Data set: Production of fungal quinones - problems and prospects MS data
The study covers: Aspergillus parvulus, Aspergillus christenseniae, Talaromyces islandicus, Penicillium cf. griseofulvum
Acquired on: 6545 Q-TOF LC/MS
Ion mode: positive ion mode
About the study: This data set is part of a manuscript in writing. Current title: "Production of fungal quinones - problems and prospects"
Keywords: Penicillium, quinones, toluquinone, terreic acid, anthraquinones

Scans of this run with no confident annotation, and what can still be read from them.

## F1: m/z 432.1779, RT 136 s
w up to 4% at m/z 109.028 [C6H5O2+] 143.084 [C11H11+] 194.079 [C10H12NO3+] 200.084 237.124 [C12H17N2O3+] 256.000 277.111 331.025 396.189 414.164 [C21H24N3O6+] 415.154.
m 4 to 15% at m/z 72.080 [C4H10N+] 86.096 [C5H12N+] 137.022 [C7H5O3+] 296.162 [C19H22NO2+].
s 15 to 50% at m/z 208.097 [C11H14NO3+] 279.134.
vs over 50% at m/z 432.176 [C21H26N3O7+ precursor].
Annotation: Tentative composition C21H26N3O7+. Confidence 0.55.

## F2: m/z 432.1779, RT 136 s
w up to 4% at m/z 180.065.
m 4 to 15% at m/z 84.080 [C5H10N+] 92.055 99.055 [C4H7N2O+] 112.112 [C7H14N+] 129.141 151.038 [C8H7O3+] 152.033 [C7H6NO3+] 152.069 [C8H10NO2+] 166.049 [C8H8NO3+] 203.069 [C12H11O3+] 203.980 279.133 [C14H19N2O4+].
s 15 to 50% at m/z 55.017 [C3H3O+] 72.081 [C4H10N+] 194.080 [C10H12NO3+] 208.059 [C10H10NO4+].
vs over 50% at m/z 137.023 [C7H5O3+].
Annotation: Tentative composition C21H26N3O7+. Confidence 0.55.

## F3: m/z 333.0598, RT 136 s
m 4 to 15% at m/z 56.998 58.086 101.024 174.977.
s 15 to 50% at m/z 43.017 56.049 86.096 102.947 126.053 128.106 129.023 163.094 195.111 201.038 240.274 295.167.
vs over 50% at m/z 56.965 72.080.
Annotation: Small ions: 86.096 C5H12N+, 72.080 C4H10N+, 56.049 C3H6N+, 43.017 C2H3O+. Formula: undetermined. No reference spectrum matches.

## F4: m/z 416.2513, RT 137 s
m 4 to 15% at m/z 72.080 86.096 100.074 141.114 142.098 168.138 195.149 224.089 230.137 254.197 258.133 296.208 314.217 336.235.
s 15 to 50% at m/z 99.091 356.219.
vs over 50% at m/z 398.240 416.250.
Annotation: Losses from the precursor: H2O to 398.240, C6H10O5 to 254.197. Small ions: 99.091 C5H11N2+, 86.096 C5H12N+, 72.080 C4H10N+. Tentative formulas, best first: C18H34N5O6+ (97% of fragment height). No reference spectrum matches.

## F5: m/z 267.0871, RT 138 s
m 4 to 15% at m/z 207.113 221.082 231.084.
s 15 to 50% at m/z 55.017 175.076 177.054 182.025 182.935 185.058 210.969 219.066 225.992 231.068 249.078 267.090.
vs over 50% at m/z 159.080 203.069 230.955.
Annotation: Tentative composition C13H15O6+.

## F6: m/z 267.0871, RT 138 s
m 4 to 15% at m/z 65.038 [C5H5+] 84.080 84.974 103.053 [C8H7+] 107.048 [C7H7O+] 128.060 135.044 [C8H7O2+] 172.985 182.937 198.930.
s 15 to 50% at m/z 53.038 [C4H5+] 77.038 [C6H5+] 91.054 [C7H7+] 108.959 116.062 164.084 180.921.
vs over 50% at m/z 55.017 [C3H3O+].
Annotation: Tentative composition C13H15O6+. Confidence 0.53.
Ranked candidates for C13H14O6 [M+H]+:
  C=CC(=O)OC1C2CC3C1OC(=O)C3C2C(=O)OC (7%)
  C=CC(=O)OC12C(=O)OC3CC(CC31)C2C(=O)OC (5%)
  C=CC(=O)OC12CC3OC(=O)C(C3C1)C2C(=O)OC (4%)
  something else (84%)

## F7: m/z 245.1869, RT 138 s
w up to 4% at m/z 132.072.
m 4 to 15% at m/z 71.073 120.084 209.875.
s 15 to 50% at m/z 41.037 [C3H5+] 44.049 [C2H6N+] 86.116 91.053 [C7H7+] 156.013.
vs over 50% at m/z 43.054 [C3H7+] 86.097 [C5H12N+].
Annotation: [M+H]+ of C12H24N2O3; a weak lead is Leucylleucine, CC(C)CC(N)C(=O)NC(CC(C)C)C(=O)O or something close to it. Class: Carboxylic acids and derivatives. Confidence 0.67.
Ranked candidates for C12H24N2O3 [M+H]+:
  Leucylleucine, CC(C)CC(N)C(=O)NC(CC(C)C)C(=O)O (67%)
  H-Leu-Ile-OH, CCC(C)C(NC(=O)C(N)CC(C)C)C(=O)O (4%)
  something else (29%)

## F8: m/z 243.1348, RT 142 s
m 4 to 15% at m/z 84.114 87.003.
s 15 to 50% at m/z 56.050 [C3H6N+] 69.027 77.039 [C6H5+] 86.094 94.028 [C5H4NO+] 121.063 [C8H9O+] 127.956 130.062 132.903 138.073.
vs over 50% at m/z 41.039 [C3H5+] 43.053 [C3H7+] 44.049 [C2H6N+] 69.070 [C5H9+] 84.044 [C4H6NO+] 93.070 [C7H9+].
Annotation: Tentative composition C11H19N2O4+. Class: Carboxylic acids and derivatives. This scan alone may not settle the call. Confidence 0.78.
Ranked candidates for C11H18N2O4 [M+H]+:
  Pyroglutamylleucine, CC(C)CC(NC(=O)C1CCC(=O)N1)C(=O)O (12%)
  CC(C)CC1NC(=O)C(CCC(=O)O)NC1=O (3%)
  something else (85%)

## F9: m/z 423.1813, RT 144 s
m 4 to 15% at m/z 131.065.
s 15 to 50% at m/z 55.017 [C3H3O+] 61.010 [C2H5S+] 78.037 [C2H8NS+] 99.044 [C5H7O2+] 120.047 [C4H10NOS+] 127.037 132.048 [C5H10NOS+] 142.086 [C7H12NO2+] 156.065 [C7H10NO3+] 180.065 [C9H10NO3+].
vs over 50% at m/z 43.017 [C2H3O+] 72.044 [C3H6NO+] 85.028 [C4H5O2+] 102.037 [C4H8NS+] 103.039 [C4H7O3+] 126.054 [C6H8NO2+] 149.074 [C5H13N2OS+].
Annotation: Likely formula C17H30N2O8S ([M+H]+, ion C17H31N2O8S+). This scan alone may not settle the call. Confidence 0.92.
Ranked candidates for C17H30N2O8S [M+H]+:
  CC(C)(CO)C(O)C(=O)NCCC(=O)NCCSC(=O)CC(O)CCC(=O)O (9%)
  CC(O)(CC(=O)O)CC(=O)SCCNC(=O)CCNC(=O)C(O)C(C)(C)CO (in silico) (5%)
  something else (86%)

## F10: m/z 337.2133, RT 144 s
m 4 to 15% at m/z 45.056 58.065 [C3H8N+] 84.081 [C5H10N+] 97.029 [C5H5O2+] 97.063 [C6H9O+] 100.074 [C5H10NO+] 146.097 [C10H12N+].
s 15 to 50% at m/z 41.039 [C3H5+] 118.063 119.049 [C8H7O+] 121.064 [C8H9O+] 136.074 [C8H10NO+] 144.044 [C9H6NO+] 147.044 [C9H7O2+] 162.055 [C9H8NO2+].
vs over 50% at m/z 60.080 [C3H10N+] 69.069 [C5H9+] 123.044 [C7H7O2+].
Annotation: Tentative composition C18H29N2O4+. Confidence 0.66.

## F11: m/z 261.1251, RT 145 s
m 4 to 15% at m/z 43.017 [C2H3O+] 44.049 [C2H6N+] 65.037 68.048 81.033 [C5H5O+] 97.038 [C4H5N2O+] 98.059 [C5H8NO+] 118.066 [C8H8N+] 119.048 [C8H7O+] 122.061 [C7H8NO+] 144.081 [C10H10N+] 187.084 [C11H11N2O+].
s 15 to 50% at m/z 53.038 [C4H5+] 91.053 [C7H7+] 116.047 136.075 [C8H10NO+].
vs over 50% at m/z 70.064 [C4H8N+] 107.049 [C7H7O+].
Annotation: Likely cyclo(tyrosyl-prolyl), O=C1NC(Cc2ccc(O)cc2)C(=O)N2CCCC12 or a close isomer (C14H16N2O3, [M+H]+). Class: Carboxylic acids and derivatives. Confidence 0.80.
Ranked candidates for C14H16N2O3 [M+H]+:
  cyclo(tyrosyl-prolyl), O=C1NC(Cc2ccc(O)cc2)C(=O)N2CCCC12 (80%)
  O=C1NC2CCCN(C2=O)C1Cc1ccc(O)cc1 (5%)
  something else (15%)

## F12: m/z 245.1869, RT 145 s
w up to 4% at m/z 56.048 99.084 123.042 149.024 175.040 183.022 209.871.
m 4 to 15% at m/z 69.069 [C5H9+] 85.028 [C4H5O2+] 116.032 [C4H6NO3+] 137.058 148.989 230.021.
vs over 50% at m/z 86.096 [C5H12N+].
Annotation: Likely formula C12H24N2O3 ([M+H]+, ion C12H25N2O3+). Confidence 0.81.
Ranked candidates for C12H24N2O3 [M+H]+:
  Leucylleucine, CC(C)CC(N)C(=O)NC(CC(C)C)C(=O)O (22%)
  H-Ile-Leu-OH, CCC(C)C(N)C(=O)NC(CC(C)C)C(=O)O (9%)
  H-Leu-Ile-OH, CCC(C)C(NC(=O)C(N)CC(C)C)C(=O)O (6%)
  Isoleucylisoleucine, CCC(C)C(N)C(=O)NC(C(=O)O)C(C)CC (6%)
  something else (57%)

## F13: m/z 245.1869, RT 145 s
w up to 4% at m/z 62.927 120.881 123.014.
m 4 to 15% at m/z 42.032 82.064 [C5H8N+] 88.964 105.033 [C7H5O+] 123.870 166.939 182.070 201.020.
s 15 to 50% at m/z 44.049 [C2H6N+] 55.017 [C3H3O+] 66.009 69.069 [C5H9+] 85.028 [C4H5O2+].
vs over 50% at m/z 41.038 [C3H5+] 86.096 [C5H12N+].
Annotation: Tentative composition C12H25N2O3+. Class: Carboxylic acids and derivatives. Confidence 0.65.

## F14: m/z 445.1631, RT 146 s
m 4 to 15% at m/z 84.080 [C5H10N+] 86.096 [C5H12N+] 137.067 [C5H10N2NaO+] 166.033 [C4H8NO6+] 178.086 [C10H12NO2+].
s 15 to 50% at m/z 86.060 [C4H8NO+] 171.054 199.050 201.019 253.098 267.125 [C11H23O5S+] 321.040 343.129 365.146 385.141 445.159 [C17H30N2NaO8S+ precursor].
vs over 50% at m/z 301.119 383.163.
Annotation: Likely formula C17H30N2O8S ([M+Na]+, ion C17H30N2NaO8S+). Another ion of the same compound would help confirm this. Confidence 0.84.

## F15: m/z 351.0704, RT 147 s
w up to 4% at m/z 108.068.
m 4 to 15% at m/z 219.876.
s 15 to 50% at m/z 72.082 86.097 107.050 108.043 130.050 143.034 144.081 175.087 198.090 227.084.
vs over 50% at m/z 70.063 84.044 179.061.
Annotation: Small ions: 144.081 C10H10N+, 86.097 C5H12N+, 72.082 C4H10N+, 70.063 C4H8N+. Formula: undetermined. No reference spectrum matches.

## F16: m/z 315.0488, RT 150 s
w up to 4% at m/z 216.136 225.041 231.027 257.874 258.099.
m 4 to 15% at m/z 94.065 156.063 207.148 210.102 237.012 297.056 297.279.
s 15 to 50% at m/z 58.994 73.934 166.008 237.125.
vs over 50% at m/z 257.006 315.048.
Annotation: Composition C14H12NaO7+; not identified further. Another ion of the same compound would help confirm this.

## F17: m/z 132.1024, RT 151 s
w up to 4% at m/z 62.927.
m 4 to 15% at m/z 43.053 [C3H7+] 56.964 86.096 [C5H12N+].
s 15 to 50% at m/z 41.038 [C3H5+] 104.051.
vs over 50% at m/z 44.049 [C2H6N+].
Annotation: [M+H]+ of C6H13NO2; a weak lead is Leucine, CC(C)CC(N)C(=O)O or something close to it. Class: Carboxylic acids and derivatives. Confidence 0.61.
Ranked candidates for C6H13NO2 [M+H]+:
  Leucine, CC(C)CC(N)C(=O)O (61%)
  Isoleucine, CCC(C)C(N)C(=O)O (13%)
  something else (26%)

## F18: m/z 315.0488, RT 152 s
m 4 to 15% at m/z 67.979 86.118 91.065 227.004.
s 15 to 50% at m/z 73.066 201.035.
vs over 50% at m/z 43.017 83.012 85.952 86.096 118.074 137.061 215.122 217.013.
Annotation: Small ions: 86.096 C5H12N+, 73.066 C4H9O+, 43.017 C2H3O+. Formula: undetermined. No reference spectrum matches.

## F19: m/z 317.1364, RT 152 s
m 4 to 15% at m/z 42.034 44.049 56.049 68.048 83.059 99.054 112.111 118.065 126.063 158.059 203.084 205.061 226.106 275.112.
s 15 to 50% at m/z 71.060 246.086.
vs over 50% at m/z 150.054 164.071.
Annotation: Small ions: 118.065 C8H8N+, 112.111 C7H14N+, 71.060 C3H7N2+, 56.049 C3H6N+, 44.049 C2H6N+, 42.034 C2H4N+. Tentative formulas, best first: C13H21N2O7+ (92% of fragment height). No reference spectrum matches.

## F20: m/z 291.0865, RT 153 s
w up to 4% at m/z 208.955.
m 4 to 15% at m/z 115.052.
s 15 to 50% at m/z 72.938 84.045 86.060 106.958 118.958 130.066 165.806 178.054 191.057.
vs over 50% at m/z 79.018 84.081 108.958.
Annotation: Losses from the precursor: C6H8O6 to 115.052. Small ions: 86.060 C4H8NO+, 84.081 C5H10N+, 84.045 C4H6NO+, 79.018 C5H3O+. Formula: undetermined. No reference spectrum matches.

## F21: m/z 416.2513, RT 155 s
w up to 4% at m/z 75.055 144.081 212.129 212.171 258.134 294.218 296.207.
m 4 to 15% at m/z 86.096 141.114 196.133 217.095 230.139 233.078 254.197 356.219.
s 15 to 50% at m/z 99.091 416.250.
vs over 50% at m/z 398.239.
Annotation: Losses from the precursor: H2O to 398.239. Small ions: 99.091 C5H11N2+, 86.096 C5H12N+. Tentative formulas, best first: C18H34N5O6+ (94% of fragment height). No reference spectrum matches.

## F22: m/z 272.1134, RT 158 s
s 15 to 50% at m/z 45.033 [C2H5O+] 61.028 [C2H5O2+] 62.928 70.064 [C4H8N+] 79.054 [C6H7+] 81.034 [C5H5O+] 83.049 [C5H7O+] 83.990 103.053 [C8H7+] 104.050 [C7H6N+] 105.033 [C7H5O+] 130.066 [C9H8N+] 146.026 167.073 172.077.
vs over 50% at m/z 55.018 [C3H3O+] 77.039 [C6H5+] 132.044 [C8H6NO+].
Annotation: Likely formula C12H17NO6 ([M+H]+, ion C12H18NO6+). Class: Benzene and substituted derivatives. This scan alone may not settle the call. Confidence 0.89.
Ranked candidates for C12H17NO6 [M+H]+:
  O=C(O)c1ccccc1NCC(O)C(O)C(O)CO (41%)
  O=C(O)c1ccc(NCC(O)C(O)C(O)CO)cc1 (in silico) (5%)
  something else (54%)

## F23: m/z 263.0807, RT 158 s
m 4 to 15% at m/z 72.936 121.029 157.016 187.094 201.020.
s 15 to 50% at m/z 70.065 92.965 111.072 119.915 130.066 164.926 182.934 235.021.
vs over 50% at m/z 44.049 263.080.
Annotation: Composition C14H12N2NaO2+; not identified further. Another ion of the same compound would help confirm this.

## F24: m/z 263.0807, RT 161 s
w up to 4% at m/z 141.049.
m 4 to 15% at m/z 242.083 256.006.
s 15 to 50% at m/z 107.048 [C7H7O+] 115.055 [C9H7+] 139.037 144.921 145.049 156.065 169.075 [C11H9N2+] 238.003.
vs over 50% at m/z 91.053 93.032 146.094 182.934.
Annotation: Tentative composition C14H12N2NaO2+. Another ion of the same compound would help confirm this. Confidence 0.71.

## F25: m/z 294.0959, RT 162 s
s 15 to 50% at m/z 68.050 [C4H6N+] 70.065 [C4H8N+] 72.936 95.033 [C2H7O4+] 116.070 [C5H10NO2+] 120.954 126.029 152.989 224.001 241.096.
vs over 50% at m/z 55.018 [C3H3O+] 71.049 [C4H7O+] 83.048 [C5H7O+] 137.023 [C7H5O3+] 194.046 202.932 221.093 238.980.
Annotation: Tentative composition C14H16NO6+. This scan alone may not settle the call. Confidence 0.53.
